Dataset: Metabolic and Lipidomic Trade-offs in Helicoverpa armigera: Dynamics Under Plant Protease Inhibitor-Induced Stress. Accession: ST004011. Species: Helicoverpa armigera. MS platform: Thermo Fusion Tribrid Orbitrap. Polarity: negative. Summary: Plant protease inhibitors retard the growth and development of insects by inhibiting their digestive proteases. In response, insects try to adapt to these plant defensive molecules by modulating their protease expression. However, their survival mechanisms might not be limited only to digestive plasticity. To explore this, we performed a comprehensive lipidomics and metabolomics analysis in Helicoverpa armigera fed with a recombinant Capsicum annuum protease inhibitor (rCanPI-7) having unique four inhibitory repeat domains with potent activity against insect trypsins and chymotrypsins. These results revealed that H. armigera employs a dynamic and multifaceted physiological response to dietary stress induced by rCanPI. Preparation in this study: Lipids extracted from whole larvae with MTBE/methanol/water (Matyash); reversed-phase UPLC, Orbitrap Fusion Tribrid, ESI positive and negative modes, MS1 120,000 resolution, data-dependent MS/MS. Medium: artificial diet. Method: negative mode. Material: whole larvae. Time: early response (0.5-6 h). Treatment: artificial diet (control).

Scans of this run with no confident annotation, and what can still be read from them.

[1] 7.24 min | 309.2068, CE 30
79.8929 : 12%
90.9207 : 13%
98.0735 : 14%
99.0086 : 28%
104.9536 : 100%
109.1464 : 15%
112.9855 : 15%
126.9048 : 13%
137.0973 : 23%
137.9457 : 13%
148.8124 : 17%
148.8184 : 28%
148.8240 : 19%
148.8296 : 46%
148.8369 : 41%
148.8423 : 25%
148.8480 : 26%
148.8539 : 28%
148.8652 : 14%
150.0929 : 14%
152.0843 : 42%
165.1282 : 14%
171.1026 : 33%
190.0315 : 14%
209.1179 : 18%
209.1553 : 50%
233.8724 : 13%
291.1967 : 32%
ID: The ion is C18H29O4-. Much of the strong signal is not assigned to this ion. The spectrum may be mixed.

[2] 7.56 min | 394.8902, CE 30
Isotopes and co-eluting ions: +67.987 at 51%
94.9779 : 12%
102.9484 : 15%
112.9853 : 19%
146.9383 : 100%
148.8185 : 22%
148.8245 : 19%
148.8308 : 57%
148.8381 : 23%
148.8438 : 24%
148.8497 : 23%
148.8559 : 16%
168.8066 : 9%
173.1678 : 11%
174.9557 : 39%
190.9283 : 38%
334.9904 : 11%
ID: Reads as inorganic or metal-containing ion.

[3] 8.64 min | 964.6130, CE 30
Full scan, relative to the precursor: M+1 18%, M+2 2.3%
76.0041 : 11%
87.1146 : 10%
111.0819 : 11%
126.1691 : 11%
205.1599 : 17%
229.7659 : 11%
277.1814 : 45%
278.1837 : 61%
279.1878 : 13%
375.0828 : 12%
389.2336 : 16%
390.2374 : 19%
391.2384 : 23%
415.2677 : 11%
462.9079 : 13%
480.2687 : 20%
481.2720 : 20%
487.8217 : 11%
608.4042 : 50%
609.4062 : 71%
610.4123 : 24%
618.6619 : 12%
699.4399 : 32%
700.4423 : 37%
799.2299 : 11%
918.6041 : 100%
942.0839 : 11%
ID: Precursor loses CH2O2 to 918.6041.
